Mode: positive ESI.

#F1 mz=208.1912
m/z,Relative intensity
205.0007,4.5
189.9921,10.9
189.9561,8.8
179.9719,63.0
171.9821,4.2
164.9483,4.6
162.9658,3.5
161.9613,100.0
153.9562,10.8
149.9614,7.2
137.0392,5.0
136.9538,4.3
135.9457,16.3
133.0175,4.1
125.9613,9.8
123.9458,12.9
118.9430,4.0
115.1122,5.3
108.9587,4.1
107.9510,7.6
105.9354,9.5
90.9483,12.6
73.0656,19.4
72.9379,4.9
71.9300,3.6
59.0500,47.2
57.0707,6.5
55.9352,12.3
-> Ion C10H26NO3+, likely [M+NH4]+ of C10H22O3; structure open. Some main peaks are unassigned, so the spectrum may be mixed. Elutes at 250 s.

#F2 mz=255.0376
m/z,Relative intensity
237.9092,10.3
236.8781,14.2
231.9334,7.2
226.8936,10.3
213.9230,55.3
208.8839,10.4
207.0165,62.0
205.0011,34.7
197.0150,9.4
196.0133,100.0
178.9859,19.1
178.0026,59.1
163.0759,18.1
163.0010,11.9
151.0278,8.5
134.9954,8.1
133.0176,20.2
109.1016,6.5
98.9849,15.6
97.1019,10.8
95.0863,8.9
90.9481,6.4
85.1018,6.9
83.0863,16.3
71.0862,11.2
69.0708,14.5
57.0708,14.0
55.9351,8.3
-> Likely metal adduct ion. Elutes at 250 s.

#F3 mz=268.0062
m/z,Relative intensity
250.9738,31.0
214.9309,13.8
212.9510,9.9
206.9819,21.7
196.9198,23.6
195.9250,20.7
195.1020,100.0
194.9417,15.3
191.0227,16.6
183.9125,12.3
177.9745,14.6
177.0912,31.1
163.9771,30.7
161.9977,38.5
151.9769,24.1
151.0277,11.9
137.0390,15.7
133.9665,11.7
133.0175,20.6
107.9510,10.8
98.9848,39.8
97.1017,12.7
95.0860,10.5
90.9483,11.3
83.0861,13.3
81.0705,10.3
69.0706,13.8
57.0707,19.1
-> Likely iron adduct ion: FeC5H14N3O4S+. Elutes at 251 s.

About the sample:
Source given for the study: environmental samples
Study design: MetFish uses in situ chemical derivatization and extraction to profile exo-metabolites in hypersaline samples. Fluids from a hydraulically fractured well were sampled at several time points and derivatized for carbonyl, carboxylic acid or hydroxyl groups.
Sample metadata: material: fracking fluid; method: amino acid targeted analysis
Data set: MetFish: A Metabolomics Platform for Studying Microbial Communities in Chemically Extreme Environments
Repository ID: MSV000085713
